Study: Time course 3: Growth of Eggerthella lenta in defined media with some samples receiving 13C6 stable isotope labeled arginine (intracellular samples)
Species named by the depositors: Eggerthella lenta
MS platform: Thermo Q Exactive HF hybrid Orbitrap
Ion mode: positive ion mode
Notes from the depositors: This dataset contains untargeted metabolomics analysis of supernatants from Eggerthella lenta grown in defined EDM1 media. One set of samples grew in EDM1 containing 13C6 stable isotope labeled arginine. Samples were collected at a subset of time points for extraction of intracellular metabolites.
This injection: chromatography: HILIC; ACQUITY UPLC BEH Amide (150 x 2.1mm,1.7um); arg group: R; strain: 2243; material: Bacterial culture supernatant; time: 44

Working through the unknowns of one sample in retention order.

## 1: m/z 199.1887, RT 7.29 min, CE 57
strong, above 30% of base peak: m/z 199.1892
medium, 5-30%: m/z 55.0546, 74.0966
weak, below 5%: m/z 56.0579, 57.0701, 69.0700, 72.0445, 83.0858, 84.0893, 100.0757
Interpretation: Fragments with one fitting formula: 74.0966 C4H12N+.

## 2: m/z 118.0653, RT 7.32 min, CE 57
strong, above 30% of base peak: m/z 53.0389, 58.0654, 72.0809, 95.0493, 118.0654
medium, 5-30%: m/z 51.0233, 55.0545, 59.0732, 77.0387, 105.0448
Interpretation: Ion formula C8H8N+; adduct and structure open.

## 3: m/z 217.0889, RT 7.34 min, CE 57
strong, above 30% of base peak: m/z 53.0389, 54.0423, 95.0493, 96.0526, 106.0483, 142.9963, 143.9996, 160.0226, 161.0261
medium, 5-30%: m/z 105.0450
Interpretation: Reads as magnesium adduct ion (MgC4H16N3O4Na+). (p = 0.55)

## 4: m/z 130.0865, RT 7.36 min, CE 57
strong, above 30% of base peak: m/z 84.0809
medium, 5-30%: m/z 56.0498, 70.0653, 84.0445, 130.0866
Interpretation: Tentatively Pipecolic acid, O=C(O)C1CCCCN1 (C6H11NO2, [M+H]+). (p = 0.69).
Assigned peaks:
130.0866 = precursor
84.0809 = C5H10N+
84.0445 = C4H6NO+
70.0653 = C4H8N+
56.0498 = C3H6N+
Candidates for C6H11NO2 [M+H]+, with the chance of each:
Pipecolic acid, O=C(O)C1CCCCN1: 0.69
none of these: 0.31

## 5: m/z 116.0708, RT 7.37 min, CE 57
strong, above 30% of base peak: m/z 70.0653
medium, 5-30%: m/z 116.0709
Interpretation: Ion C5H10NO2+, likely [M+H]+ of C5H9NO2; structure open. Class: Carboxylic acids and derivatives. (p = 0.72).
Assigned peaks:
116.0709 = precursor
70.0653 = C4H8N+
Candidates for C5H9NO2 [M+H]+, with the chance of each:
Proline, O=C(O)C1CCCN1: 0.32
Allylglycine, C=CCC(N)C(=O)O: 0.04
2-amino-3-methylbut-3-enoic acid, C=C(C)C(N)C(=O)O: 0.03
none of these: 0.61

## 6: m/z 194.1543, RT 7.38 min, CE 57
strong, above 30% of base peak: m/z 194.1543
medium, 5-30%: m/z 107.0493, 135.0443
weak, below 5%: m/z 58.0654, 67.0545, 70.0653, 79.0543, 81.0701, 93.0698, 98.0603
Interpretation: Ion C12H20NO+, likely [M+H]+ of C12H19NO; structure open. (p = 0.75).
Assigned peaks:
194.1543 = precursor
107.0493 = C7H7O+
98.0603 = C5H8NO+
93.0698 = C7H9+
81.0701 = C6H9+
79.0543 = C6H7+
70.0653 = C4H8N+
67.0545 = C5H7+
58.0654 = C3H8N+
Candidates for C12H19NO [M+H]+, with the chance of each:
1-azatricyclo[7.3.1.05,13]tridecan-2-one, O=C1CCC2CCCC3CCCN1C32: 0.17
none of these: 0.83

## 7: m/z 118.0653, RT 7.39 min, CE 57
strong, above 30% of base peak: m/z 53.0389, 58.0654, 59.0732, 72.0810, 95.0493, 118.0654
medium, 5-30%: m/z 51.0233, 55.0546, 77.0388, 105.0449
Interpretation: Ion formula C8H8N+; adduct and structure open.

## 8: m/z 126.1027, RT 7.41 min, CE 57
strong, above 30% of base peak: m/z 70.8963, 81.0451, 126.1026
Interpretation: Ion C6H12N3+, likely [M+H]+ of C6H11N3; structure open. This scan alone may not settle the call. (p = 0.78).
Assigned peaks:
126.1026 = precursor
81.0451 = C4H5N2+
Candidates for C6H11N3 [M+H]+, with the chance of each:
2-ethyl-5-methylpyrazol-3-amine, CCn1nc(C)cc1N: 0.11
1-ethyl-5-methylpyrazol-4-amine, CCn1ncc(N)c1C: 0.06
1-ethyl-4-methylpyrazol-5-amine, CCn1ncc(C)c1N: 0.03
none of these: 0.80

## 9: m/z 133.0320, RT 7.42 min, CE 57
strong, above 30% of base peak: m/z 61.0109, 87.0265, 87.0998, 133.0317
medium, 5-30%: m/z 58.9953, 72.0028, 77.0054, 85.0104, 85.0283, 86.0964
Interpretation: Mass differences fit CH2O2 to 87.0265, CH4S to 85.0283. Fragments with one fitting formula: 85.0283 C4H5O2+.

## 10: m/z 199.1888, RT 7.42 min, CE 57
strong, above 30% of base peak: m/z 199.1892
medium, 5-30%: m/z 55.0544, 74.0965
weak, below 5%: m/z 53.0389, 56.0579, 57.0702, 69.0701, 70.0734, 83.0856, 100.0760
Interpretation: Fragments with one fitting formula: 74.0965 C4H12N+.

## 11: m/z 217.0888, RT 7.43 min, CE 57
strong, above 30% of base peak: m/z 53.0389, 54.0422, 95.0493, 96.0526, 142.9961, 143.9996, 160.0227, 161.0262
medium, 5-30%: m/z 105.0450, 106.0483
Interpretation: Reads as magnesium adduct ion (MgC4H16N3O4Na+). (p = 0.55)

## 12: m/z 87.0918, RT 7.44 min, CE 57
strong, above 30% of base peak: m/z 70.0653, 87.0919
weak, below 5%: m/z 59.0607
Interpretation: Ion C4H11N2+, likely [M+H]+ of C4H10N2; structure open. (p = 0.83).
Assigned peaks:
87.0919 = precursor
70.0653 = C4H8N+
59.0607 = C2H7N2+
Candidates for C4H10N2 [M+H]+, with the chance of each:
Piperazine, C1CNCCN1: 0.18
pyrrolidin-3-amine, NC1CCNC1: 0.12
butanimidamide, CCCC(=N)N: 0.04
none of these: 0.66

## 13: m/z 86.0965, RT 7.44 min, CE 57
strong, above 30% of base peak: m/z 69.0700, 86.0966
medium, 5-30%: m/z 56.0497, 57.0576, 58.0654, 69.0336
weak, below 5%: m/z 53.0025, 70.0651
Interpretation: Ion C5H12N+, likely [M+H]+ of C5H11N; structure open. (p = 0.80).
Assigned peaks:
86.0966 = precursor
70.0651 = C4H8N+
69.0700 = C5H9+
58.0654 = C3H8N+
56.0497 = C3H6N+
Candidates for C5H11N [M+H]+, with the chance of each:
pentan-2-imine, CCCC(C)=N: 0.07
Piperidine, C1CCNCC1: 0.07
none of these: 0.86

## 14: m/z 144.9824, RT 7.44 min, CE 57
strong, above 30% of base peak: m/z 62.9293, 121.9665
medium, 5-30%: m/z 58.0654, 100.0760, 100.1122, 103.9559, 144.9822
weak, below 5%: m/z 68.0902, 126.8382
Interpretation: Likely inorganic or metal-containing ion. This scan alone may not settle the call. (p = 0.78)

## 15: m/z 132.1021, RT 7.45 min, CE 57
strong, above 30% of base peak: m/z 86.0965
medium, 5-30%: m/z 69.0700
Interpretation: Ion C6H14NO2+, likely [M+H]+ of C6H13NO2; structure open. (p = 0.84).
Assigned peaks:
86.0965 = C5H12N+
69.0700 = C5H9+
Candidates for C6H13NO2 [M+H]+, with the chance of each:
Norleucine, CCCCC(N)C(=O)O: 0.30
Leucine, CC(C)CC(N)C(=O)O: 0.12
none of these: 0.58

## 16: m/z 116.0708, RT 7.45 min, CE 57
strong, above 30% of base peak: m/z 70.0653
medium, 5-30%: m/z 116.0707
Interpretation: Ion C5H10NO2+, likely [M+H]+ of C5H9NO2; structure open. (p = 0.77).
Assigned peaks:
116.0707 = precursor
70.0653 = C4H8N+
Candidates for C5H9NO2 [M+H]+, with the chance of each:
Proline, O=C(O)C1CCCN1: 0.33
2-amino-3-methylbut-3-enoic acid, C=C(C)C(N)C(=O)O: 0.04
none of these: 0.63

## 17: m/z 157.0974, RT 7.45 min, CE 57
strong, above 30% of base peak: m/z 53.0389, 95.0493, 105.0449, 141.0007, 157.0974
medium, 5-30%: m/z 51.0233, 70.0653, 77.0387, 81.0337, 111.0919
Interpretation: Ion C7H13N2O2+, likely [M+H]+ of C7H12N2O2; structure open. (p = 0.87).
Assigned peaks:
157.0974 = precursor
111.0919 = C6H11N2+
105.0449 = C6H5N2+
95.0493 = C6H7O+
81.0337 = C5H5O+
77.0387 = C6H5+
70.0653 = C4H8N+
53.0389 = C4H5+
51.0233 = C4H3+

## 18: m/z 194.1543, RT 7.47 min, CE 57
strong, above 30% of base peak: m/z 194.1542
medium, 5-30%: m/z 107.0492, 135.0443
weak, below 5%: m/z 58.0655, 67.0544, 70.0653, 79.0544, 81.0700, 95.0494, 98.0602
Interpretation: Ion C12H20NO+, likely [M+H]+ of C12H19NO; structure open. (p = 0.75).
Assigned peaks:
194.1542 = precursor
107.0492 = C7H7O+
98.0602 = C5H8NO+
95.0494 = C6H7O+
81.0700 = C6H9+
79.0544 = C6H7+
70.0653 = C4H8N+
67.0544 = C5H7+
58.0655 = C3H8N+
Candidates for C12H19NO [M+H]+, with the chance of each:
1-azatricyclo[7.3.1.05,13]tridecan-2-one, O=C1CCC2CCCC3CCCN1C32: 0.17
none of these: 0.83

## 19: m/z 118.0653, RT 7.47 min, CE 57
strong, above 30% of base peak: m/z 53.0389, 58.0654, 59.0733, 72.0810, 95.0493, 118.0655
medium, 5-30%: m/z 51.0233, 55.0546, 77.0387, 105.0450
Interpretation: Ion formula C8H8N+; adduct and structure open.

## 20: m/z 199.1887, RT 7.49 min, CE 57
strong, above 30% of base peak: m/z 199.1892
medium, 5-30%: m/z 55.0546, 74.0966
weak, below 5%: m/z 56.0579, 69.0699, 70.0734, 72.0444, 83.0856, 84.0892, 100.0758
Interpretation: Fragments with one fitting formula: 74.0966 C4H12N+.

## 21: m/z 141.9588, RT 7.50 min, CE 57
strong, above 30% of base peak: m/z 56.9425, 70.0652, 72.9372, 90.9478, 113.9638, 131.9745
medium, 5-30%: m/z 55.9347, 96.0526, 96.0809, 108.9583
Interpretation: Likely inorganic or metal-containing ion. (p = 0.80)

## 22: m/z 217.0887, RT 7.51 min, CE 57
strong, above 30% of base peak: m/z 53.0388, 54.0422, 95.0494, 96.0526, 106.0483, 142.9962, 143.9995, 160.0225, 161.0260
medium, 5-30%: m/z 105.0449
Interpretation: Reads as magnesium adduct ion (MgC4H16N3O4Na+). (p = 0.55)

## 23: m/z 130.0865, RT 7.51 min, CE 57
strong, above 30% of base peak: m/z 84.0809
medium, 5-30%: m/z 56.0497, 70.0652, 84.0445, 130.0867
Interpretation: Tentatively Pipecolic acid, O=C(O)C1CCCCN1 (C6H11NO2, [M+H]+). Class: Carboxylic acids and derivatives. (p = 0.69) The spectrum may be mixed.
Assigned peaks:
130.0867 = precursor
84.0809 = C5H10N+
84.0445 = C4H6NO+
70.0652 = C4H8N+
56.0497 = C3H6N+
Candidates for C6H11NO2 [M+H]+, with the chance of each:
Pipecolic acid, O=C(O)C1CCCCN1: 0.69
none of these: 0.31

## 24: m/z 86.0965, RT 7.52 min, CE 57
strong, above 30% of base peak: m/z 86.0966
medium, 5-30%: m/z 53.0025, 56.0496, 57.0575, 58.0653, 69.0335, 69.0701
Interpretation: Ion C5H12N+, likely [M+H]+ of C5H11N; structure open. (p = 0.80).
Assigned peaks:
86.0966 = precursor
69.0701 = C5H9+
58.0653 = C3H8N+
56.0496 = C3H6N+
Candidates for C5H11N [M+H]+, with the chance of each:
pentan-2-imine, CCCC(C)=N: 0.07
Piperidine, C1CCNCC1: 0.07
none of these: 0.86

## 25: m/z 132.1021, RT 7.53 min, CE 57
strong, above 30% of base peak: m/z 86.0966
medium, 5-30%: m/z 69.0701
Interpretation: Ion C6H14NO2+, likely [M+H]+ of C6H13NO2; structure open. Class: Carboxylic acids and derivatives. (p = 0.80).
Assigned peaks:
86.0966 = C5H12N+
69.0701 = C5H9+
Candidates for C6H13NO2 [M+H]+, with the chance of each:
Norleucine, CCCCC(N)C(=O)O: 0.30
Leucine, CC(C)CC(N)C(=O)O: 0.11
none of these: 0.59

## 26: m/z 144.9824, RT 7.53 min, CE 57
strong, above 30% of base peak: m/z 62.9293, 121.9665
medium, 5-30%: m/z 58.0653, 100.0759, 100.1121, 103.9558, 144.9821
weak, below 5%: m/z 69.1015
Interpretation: Likely inorganic or metal-containing ion. (p = 0.80)

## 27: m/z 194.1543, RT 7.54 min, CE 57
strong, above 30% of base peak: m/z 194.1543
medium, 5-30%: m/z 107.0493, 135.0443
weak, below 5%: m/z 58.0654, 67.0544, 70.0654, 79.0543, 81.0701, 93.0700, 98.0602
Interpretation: Ion C12H20NO+, likely [M+H]+ of C12H19NO; structure open. (p = 0.75).
Assigned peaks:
194.1543 = precursor
107.0493 = C7H7O+
98.0602 = C5H8NO+
93.0700 = C7H9+
81.0701 = C6H9+
79.0543 = C6H7+
70.0654 = C4H8N+
67.0544 = C5H7+
58.0654 = C3H8N+
Candidates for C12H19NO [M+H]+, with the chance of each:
1-azatricyclo[7.3.1.05,13]tridecan-2-one, O=C1CCC2CCCC3CCCN1C32: 0.17
none of these: 0.83

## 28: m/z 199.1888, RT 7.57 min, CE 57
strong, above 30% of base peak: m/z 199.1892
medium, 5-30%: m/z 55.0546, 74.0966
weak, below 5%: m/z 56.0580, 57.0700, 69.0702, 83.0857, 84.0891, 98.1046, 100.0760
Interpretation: [M+H]+ of C12H23NO, probably Azacyclotridecan-2-one, O=C1CCCCCCCCCCCN1. What was isolated is the M+1 isotope of that ion. (p = 0.72)

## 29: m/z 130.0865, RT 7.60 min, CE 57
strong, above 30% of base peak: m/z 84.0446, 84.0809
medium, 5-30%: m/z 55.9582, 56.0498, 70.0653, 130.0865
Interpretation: Tentatively Pipecolic acid, O=C(O)C1CCCCN1 (C6H11NO2, [M+H]+). Class: Carboxylic acids and derivatives. (p = 0.69).
Assigned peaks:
130.0865 = precursor
84.0809 = C5H10N+
84.0446 = C4H6NO+
70.0653 = C4H8N+
56.0498 = C3H6N+
Candidates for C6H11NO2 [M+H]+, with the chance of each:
Pipecolic acid, O=C(O)C1CCCCN1: 0.69
none of these: 0.31

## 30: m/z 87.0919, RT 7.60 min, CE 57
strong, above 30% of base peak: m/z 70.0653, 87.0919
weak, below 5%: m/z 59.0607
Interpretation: Ion C4H11N2+, likely [M+H]+ of C4H10N2; structure open. (p = 0.85).
Assigned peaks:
87.0919 = precursor
70.0653 = C4H8N+
59.0607 = C2H7N2+
Candidates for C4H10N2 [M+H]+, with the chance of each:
3-iminobutan-2-amine, CC(=N)C(C)N: 0.15
2-methylcyclopropane-1,1-diamine, CC1CC1(N)N: 0.07
but-2-ene-1,1-diamine, CC=CC(N)N: 0.03
none of these: 0.75

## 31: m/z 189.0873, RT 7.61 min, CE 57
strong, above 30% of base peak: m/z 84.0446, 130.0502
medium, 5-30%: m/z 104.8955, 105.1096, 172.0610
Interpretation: Tentatively Aceglutamide, CC(=O)NC(CCC(N)=O)C(=O)O (C7H12N2O4, [M+H]+). (p = 0.67).
Assigned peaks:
172.0610 = C7H10NO4+
130.0502 = C5H8NO3+
84.0446 = C4H6NO+
Candidates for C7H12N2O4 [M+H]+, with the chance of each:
Aceglutamide, CC(=O)NC(CCC(N)=O)C(=O)O: 0.67
none of these: 0.33

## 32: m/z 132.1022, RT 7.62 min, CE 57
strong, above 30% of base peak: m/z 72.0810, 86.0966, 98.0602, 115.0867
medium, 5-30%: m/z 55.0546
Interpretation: [M+H]+ of C6H13NO2; a weak lead is Leucine, CC(C)CC(N)C(=O)O or something close to it. (p = 0.51).
Assigned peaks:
98.0602 = C5H8NO+
86.0966 = C5H12N+
72.0810 = C4H10N+
55.0546 = C4H7+
Candidates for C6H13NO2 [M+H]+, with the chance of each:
Leucine, CC(C)CC(N)C(=O)O: 0.51
Isoleucine, CCC(C)C(N)C(=O)O: 0.09
none of these: 0.40

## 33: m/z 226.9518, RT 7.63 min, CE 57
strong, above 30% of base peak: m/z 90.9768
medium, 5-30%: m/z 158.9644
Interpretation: Reads as salt cluster ion (C3HO4F3Na3+). This scan alone may not settle the call. (p = 0.95)

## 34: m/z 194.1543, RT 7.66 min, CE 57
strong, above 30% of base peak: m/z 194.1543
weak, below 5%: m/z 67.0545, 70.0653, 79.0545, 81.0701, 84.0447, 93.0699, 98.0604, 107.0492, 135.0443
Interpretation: Ion C12H20NO+, likely [M+H]+ of C12H19NO; structure open. (p = 0.75).
Assigned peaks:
194.1543 = precursor
107.0492 = C7H7O+
98.0604 = C5H8NO+
93.0699 = C7H9+
84.0447 = C4H6NO+
81.0701 = C6H9+
79.0545 = C6H7+
70.0653 = C4H8N+
67.0545 = C5H7+
Candidates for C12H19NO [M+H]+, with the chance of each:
1-azatricyclo[7.3.1.05,13]tridecan-2-one, O=C1CCC2CCCC3CCCN1C32: 0.17
none of these: 0.83
